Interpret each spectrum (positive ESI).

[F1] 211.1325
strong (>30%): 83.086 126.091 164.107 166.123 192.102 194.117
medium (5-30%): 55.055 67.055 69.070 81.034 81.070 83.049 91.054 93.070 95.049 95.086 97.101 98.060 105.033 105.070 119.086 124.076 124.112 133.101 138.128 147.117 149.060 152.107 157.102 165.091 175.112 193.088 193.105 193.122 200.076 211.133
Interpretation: C12H19O3+; most likely C12H18O3 as [M+H]+. No structure assigned. Retention time: 2.3 min.

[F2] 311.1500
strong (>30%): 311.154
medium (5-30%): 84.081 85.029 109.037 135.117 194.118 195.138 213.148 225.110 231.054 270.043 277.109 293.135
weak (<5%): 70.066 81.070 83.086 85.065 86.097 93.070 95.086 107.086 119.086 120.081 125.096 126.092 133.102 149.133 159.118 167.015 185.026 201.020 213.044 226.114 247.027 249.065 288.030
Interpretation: Precursor loses C6H8O6 to 135.117. Fragments with one fitting formula: 159.118 C12H15+, 149.133 C11H17+, 135.117 C10H15+, 126.092 C7H12NO+, 125.096 C8H13O+, 120.081 C8H10N+, 119.086 C9H11+, 107.086 C8H11+, 95.086 C7H11+, 93.070 C7H9+, 86.097 C5H12N+, 85.065 C5H9O+, 85.029 C4H5O2+, 84.081 C5H10N+, 83.086 C6H11+, 81.070 C6H9+, 70.066 C4H8N+. Possible markers: 86.097 (leucine or isoleucine immonium), 84.081 (lysine or pipecolate immonium). No formula scored well. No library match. Retention time: 2.3 min.

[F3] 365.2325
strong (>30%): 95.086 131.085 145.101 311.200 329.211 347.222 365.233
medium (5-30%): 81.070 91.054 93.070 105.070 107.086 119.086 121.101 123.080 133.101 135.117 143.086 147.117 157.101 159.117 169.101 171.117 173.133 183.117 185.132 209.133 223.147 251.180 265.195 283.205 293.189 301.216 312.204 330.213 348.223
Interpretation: Precursor loses H2O to 347.222, 2 H2O to 329.211, 3 H2O to 311.200, CH2O2 + H2O to 301.216. Fragments with one fitting formula: 173.133 C13H17+, 171.117 C13H15+, 159.117 C12H15+, 157.101 C12H13+, 147.117 C11H15+, 145.101 C11H13+, 143.086 C11H11+, 135.117 C10H15+, 131.085 C10H11+, 119.086 C9H11+, 107.086 C8H11+, 105.070 C8H9+, 95.086 C7H11+, 93.070 C7H9+, 91.054 C7H7+, 81.070 C6H9+. Possible markers: 91.054 (benzyl or tropylium). No formula scored well. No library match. Retention time: 2.3 min.

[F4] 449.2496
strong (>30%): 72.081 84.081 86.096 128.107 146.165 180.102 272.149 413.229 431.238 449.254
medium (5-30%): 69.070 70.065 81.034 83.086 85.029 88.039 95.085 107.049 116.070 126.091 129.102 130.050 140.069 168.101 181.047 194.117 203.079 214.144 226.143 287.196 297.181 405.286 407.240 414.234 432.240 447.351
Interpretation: Precursor loses H2O to 431.238, 2 H2O to 413.229, C2H2O to 407.240, C6H10O5 to 287.196. Formula candidates: C20H37N2O9+ 0.75; C21H33N6O5+ 0.25. Top candidate: [M+H]+ of C20H36N2O9. Under C20H37N2O9+: fragment formulas: 431.238 C20H35N2O8+, 413.229 C20H33N2O7+, 407.240 C18H35N2O8+, 297.181 C15H25N2O4+, 287.196 C14H27N2O4+, 272.149 C13H22NO5+, 226.143 C12H20NO3+, 214.144 C11H20NO3+, 194.117 C11H16NO2+, 180.102 C10H14NO2+, 168.101 C9H14NO2+, 130.050 C5H8NO3+, 129.102 C6H13N2O+, 128.107 C7H14NO+, 126.091 C7H12NO+, 116.070 C5H10NO2+, 107.049 C7H7O+, 95.085 C7H11+, 88.039 C3H6NO2+, 86.096 C5H12N+, 85.029 C4H5O2+, 84.081 C5H10N+, 83.086 C6H11+, 81.034 C5H5O+, 72.081 C4H10N+, 70.065 C4H8N+, 69.070 C5H9+. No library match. Retention time: 2.3 min.

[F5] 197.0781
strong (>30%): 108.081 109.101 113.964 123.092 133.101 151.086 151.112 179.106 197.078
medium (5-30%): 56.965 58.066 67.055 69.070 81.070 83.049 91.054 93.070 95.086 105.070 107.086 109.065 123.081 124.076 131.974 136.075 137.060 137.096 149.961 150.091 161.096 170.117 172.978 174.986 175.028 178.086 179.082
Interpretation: C8H14NaO4+; most likely C8H14O4 as [M+Na]+. No structure assigned. Some main peaks are unassigned, so the spectrum may be mixed. Retention time: 2.3 min.

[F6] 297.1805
strong (>30%): 139.050 [C6H7N2O2+ (C9H18O2 lost)] 297.180 [C15H25N2O4+ (precursor)]
medium (5-30%): 81.070 [C6H9+] 121.040 [C6H5N2O+ (C9H20O3 lost)] 140.054
weak (<5%): 71.049 71.086 99.081 141.127
Interpretation: Ion formula probably C15H25N2O4+. This ion alone may not settle the call. Confidence 0.53. Retention time: 2.3 min.

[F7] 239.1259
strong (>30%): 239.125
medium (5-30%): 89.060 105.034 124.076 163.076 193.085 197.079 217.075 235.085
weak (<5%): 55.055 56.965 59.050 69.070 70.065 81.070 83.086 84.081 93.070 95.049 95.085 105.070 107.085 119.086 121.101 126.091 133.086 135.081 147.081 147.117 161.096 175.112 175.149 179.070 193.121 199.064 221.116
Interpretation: Precursor loses H2O to 221.116, C3H6 to 197.079, CH2O2 to 193.121. Fragments with one fitting formula: 147.117 C11H15+, 119.086 C9H11+, 107.085 C8H11+, 95.085 C7H11+, 93.070 C7H9+, 89.060 C4H9O2+, 84.081 C5H10N+, 83.086 C6H11+, 81.070 C6H9+, 70.065 C4H8N+, 69.070 C5H9+, 59.050 C3H7O+, 55.055 C4H7+. Possible markers: 89.060 (polyethylene glycol unit), 84.081 (lysine or pipecolate immonium). No formula scored well. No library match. Retention time: 2.3 min.

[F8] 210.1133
strong (>30%): 81.034 [C5H5O+ (C6H11NO2 lost)] 95.086 [C7H11+ (C4H5NO3 lost)] 124.076 [C7H10NO+ (C4H6O2 lost)] 133.101 147.117 164.107 [C10H14NO+ (CH2O2 lost)] 192.102 [C11H14NO2+ (H2O lost)] 193.122 210.112 [C11H16NO3+ (precursor)]
medium (5-30%): 55.055 [C4H7+ (C7H9NO3 lost)] 67.055 [C5H7+ (C6H9NO3 lost)] 79.054 [C6H7+ (C5H9NO3 lost)] 81.070 [C6H9+ (C5H7NO3 lost)] 83.049 [C5H7O+ (C6H9NO2 lost)] 83.086 [C6H11+ (C5H5NO3 lost)] 91.054 [C7H7+ (C4H9NO3 lost)] 93.070 [C7H9+ (C4H7NO3 lost)] 95.049 [C6H7O+ (C5H9NO2 lost)] 105.033 [C7H5O+ (C4H11NO2 lost)] 105.070 [C8H9+ (C3H7NO3 lost)] 107.085 [C8H11+ (C3H5NO3 lost)] 109.065 [C7H9O+ (C4H7NO2 lost)] 111.080 [C7H11O+ (C4H5NO2 lost)] 119.086 [C9H11+ (C2H5NO3 lost)] 121.101 126.091 [C7H12NO+ (C4H4O2 lost)] 131.085 [C10H11+ (CH5NO3 lost)] 135.080 [C9H11O+ (C2H5NO2 lost)] 140.107 [C8H14NO+ (C3H2O2 lost)] 149.060 [C9H9O2+ (C2H7NO lost)] 149.096 [C10H13O+ (CH3NO2 lost)] 151.111 [C10H15O+ (CHNO2 lost)] 157.101 163.112 165.092 [C10H13O2+ (CH3NO lost)] 175.112
Interpretation: Ion formula probably C11H16NO3+. Confidence 0.80. Retention time: 2.3 min.
Structure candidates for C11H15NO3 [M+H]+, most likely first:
0.22 CN1C(=O)C2(C)C3CCC(O3)C2(C)C1=O
0.78 not listed

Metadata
Species: Rattus norvegicus
Acquired on: Q Exactive
Material: feces
Title: ONR RatStudy
MassIVE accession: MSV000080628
